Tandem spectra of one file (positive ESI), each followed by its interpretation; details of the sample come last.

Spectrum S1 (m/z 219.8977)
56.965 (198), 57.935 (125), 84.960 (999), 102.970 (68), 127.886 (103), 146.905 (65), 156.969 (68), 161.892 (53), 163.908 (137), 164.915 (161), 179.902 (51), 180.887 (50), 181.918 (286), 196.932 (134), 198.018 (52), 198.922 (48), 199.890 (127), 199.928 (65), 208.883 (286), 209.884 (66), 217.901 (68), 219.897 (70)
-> Reads as inorganic or metal-containing ion. Confidence 0.80. Eluted at 12.2 min.

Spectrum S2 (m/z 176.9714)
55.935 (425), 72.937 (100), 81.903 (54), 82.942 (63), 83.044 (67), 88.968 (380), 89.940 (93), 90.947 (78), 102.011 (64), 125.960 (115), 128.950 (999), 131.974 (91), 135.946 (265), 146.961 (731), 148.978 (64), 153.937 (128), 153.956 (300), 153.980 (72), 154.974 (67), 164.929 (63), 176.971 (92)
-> Reads as inorganic or metal-containing ion. Confidence 0.80. Eluted at 12.1 min.

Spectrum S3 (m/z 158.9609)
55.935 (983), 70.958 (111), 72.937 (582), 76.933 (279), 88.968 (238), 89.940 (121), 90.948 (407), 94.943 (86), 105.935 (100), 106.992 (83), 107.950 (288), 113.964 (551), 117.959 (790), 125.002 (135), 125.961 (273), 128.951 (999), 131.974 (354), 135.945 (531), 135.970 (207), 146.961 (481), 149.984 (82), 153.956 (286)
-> Reads as inorganic or metal-containing ion. Confidence 0.80. Eluted at 12.1 min.

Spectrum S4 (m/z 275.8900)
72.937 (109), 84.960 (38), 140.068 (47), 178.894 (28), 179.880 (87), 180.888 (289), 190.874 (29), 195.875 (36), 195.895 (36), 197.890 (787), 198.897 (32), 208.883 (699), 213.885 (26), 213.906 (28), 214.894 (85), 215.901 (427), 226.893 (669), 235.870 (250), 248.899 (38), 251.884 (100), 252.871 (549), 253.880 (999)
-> Reads as inorganic or metal-containing ion. Confidence 0.80. Eluted at 12.1 min.

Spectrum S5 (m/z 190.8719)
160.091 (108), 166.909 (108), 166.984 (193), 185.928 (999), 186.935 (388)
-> Reads as inorganic or metal-containing ion. Confidence 0.80. Eluted at 12.2 min.

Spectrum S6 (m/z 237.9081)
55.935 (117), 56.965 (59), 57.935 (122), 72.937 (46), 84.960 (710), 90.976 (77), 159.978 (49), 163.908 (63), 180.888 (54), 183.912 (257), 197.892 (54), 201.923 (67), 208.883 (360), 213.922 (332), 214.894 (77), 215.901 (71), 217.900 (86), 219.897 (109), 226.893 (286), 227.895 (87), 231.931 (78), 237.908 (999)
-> Reads as inorganic or metal-containing ion. Confidence 0.80. Eluted at 12.2 min.

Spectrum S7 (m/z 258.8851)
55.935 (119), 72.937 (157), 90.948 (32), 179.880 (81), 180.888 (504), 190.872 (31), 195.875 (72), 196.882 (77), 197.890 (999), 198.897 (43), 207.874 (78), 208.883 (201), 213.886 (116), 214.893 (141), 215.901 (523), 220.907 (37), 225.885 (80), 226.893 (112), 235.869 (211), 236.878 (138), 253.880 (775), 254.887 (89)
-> Reads as inorganic or metal-containing ion. Confidence 0.80. Eluted at 12.1 min.

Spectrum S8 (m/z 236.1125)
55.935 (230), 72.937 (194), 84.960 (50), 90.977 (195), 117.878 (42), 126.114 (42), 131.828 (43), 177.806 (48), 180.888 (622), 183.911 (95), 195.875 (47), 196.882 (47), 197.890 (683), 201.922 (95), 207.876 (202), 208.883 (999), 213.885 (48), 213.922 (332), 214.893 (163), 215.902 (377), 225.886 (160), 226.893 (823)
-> Reads as inorganic or metal-containing ion. Confidence 0.80. Eluted at 12.3 min.

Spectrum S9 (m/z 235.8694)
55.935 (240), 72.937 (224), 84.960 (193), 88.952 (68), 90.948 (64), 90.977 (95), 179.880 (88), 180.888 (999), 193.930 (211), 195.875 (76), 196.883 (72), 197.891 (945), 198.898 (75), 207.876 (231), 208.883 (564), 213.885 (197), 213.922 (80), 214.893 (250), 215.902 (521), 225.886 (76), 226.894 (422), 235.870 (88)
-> Reads as inorganic or metal-containing ion. Confidence 0.80. Eluted at 12.2 min.

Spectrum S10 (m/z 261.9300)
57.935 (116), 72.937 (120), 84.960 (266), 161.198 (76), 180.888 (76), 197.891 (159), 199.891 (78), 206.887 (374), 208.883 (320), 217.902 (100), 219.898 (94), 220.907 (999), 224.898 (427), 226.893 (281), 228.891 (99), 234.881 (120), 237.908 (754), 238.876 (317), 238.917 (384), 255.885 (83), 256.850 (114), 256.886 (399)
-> Reads as inorganic or metal-containing ion. Confidence 0.80. Eluted at 12.2 min.

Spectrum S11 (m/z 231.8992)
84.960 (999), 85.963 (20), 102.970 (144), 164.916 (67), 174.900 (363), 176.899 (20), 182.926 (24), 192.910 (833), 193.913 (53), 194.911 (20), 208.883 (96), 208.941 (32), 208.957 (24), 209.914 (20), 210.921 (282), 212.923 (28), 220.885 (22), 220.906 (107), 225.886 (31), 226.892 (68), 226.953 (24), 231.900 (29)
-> Reads as inorganic or metal-containing ion. Confidence 0.80. Eluted at 12.2 min.

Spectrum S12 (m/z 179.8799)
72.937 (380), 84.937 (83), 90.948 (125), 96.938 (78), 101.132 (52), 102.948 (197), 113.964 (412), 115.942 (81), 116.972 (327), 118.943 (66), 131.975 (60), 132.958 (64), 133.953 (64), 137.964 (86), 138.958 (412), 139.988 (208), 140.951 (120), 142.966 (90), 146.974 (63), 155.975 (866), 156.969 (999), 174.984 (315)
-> Reads as inorganic or metal-containing ion. Confidence 0.80. Eluted at 12.2 min.

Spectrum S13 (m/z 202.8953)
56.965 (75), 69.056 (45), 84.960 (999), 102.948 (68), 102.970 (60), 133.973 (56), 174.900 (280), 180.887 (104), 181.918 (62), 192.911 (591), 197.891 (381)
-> Reads as inorganic or metal-containing ion. Confidence 0.80. Eluted at 12.2 min.

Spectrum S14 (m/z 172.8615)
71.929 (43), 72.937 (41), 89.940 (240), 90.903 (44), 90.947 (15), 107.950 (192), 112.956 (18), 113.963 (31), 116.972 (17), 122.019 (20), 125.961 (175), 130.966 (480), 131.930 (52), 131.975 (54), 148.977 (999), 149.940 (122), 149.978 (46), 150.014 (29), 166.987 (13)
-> Reads as inorganic or metal-containing ion. Confidence 0.80. Eluted at 12.1 min.

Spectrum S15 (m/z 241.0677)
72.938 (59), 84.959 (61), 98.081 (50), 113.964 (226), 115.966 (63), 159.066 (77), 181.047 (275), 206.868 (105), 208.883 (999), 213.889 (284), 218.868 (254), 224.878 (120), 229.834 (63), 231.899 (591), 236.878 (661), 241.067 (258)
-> Precursor loses C2H4O2 to 181.047. The ion is C9H14NaO6+. Some main peaks are unassigned, so the spectrum may be mixed. Eluted at 12.2 min.

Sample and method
Acquired on: Q Exactive
Run details: run type: blank
Study: ABX 3D Mouse Plates 22-28
Keywords: 3DMouse
